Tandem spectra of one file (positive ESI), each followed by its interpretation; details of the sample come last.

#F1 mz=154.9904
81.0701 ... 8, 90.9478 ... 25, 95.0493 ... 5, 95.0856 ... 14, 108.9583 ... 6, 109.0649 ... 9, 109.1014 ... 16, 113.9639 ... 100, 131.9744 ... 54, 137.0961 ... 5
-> Likely iron adduct ion: FeC4H7N2O+. It comes off at 15.0 min.

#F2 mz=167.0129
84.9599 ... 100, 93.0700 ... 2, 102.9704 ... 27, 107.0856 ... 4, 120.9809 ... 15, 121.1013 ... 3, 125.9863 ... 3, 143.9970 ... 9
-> Reads as inorganic or metal-containing ion. It comes off at 14.8 min.

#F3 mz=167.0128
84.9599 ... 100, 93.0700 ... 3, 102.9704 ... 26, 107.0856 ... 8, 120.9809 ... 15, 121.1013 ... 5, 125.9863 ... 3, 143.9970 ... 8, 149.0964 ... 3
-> Reads as inorganic or metal-containing ion. It comes off at 14.1 min.

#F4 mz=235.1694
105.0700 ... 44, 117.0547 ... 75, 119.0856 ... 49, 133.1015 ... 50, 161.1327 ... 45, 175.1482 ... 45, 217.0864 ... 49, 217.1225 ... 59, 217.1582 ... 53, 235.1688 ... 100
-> Mass differences fit H2O to 217.1582, C2H4O2 to 175.1482. Low-mass fragments fit 161.1327 C12H17+, 119.0856 C9H11+, 105.0700 C8H9+. It comes off at 14.1 min.

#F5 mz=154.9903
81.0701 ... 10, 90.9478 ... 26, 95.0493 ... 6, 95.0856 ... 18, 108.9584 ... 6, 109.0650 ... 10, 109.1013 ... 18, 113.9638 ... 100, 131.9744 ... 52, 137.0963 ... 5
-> Likely iron adduct ion: FeC4H7N2O+. It comes off at 14.0 min.

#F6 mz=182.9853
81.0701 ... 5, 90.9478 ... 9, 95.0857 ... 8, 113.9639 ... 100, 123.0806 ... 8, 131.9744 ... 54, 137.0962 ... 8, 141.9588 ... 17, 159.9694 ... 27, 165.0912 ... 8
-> Likely iron adduct ion: FeC5H7N2O2+. This scan alone may not settle the call. It comes off at 14.7 min.

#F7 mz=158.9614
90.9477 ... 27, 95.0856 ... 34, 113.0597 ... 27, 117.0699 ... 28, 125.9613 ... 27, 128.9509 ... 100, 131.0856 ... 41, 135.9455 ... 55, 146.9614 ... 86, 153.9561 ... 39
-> Reads as inorganic or metal-containing ion. It comes off at 14.2 min.

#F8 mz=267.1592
81.0701 ... 37 (C6H9+), 95.0856 ... 57 (C7H11+), 98.9844 ... 100, 105.0698 ... 37 (C8H9+), 119.0856 ... 52 (C9H11+), 133.1010 ... 45, 161.1327 ... 40 (C12H17+), 203.1433 ... 42 (C14H19O+), 221.1534 ... 39 (C14H21O2+), 249.1488 ... 57 (C15H21O3+)
-> Composition C15H23O4+; not identified further. It comes off at 14.2 min.
Candidates, with the chance of each: Dihydroartemisinin, CC1CCC2C(C)C(O)OC3OC4(C)CCC1C32OO4 as [M+H-H2O]+, p=12% | Deoxyartemisinin, CC1CCC2C(C)C(=O)OC3OC4(C)CCC1C32O4 as [M+H]+, p=5% | CC1CC2OC(=O)C(C)C2CC2(C)OC(=O)CCC12 as [M+H]+, p=4% | CC1=COC2OC3(C)CCC4C(C)CCC1C24OO3 as [M+H]+, p=3% | none of these, p=76%

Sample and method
Source given for the study: environmental samples
Acquired on: Q Exactive
Study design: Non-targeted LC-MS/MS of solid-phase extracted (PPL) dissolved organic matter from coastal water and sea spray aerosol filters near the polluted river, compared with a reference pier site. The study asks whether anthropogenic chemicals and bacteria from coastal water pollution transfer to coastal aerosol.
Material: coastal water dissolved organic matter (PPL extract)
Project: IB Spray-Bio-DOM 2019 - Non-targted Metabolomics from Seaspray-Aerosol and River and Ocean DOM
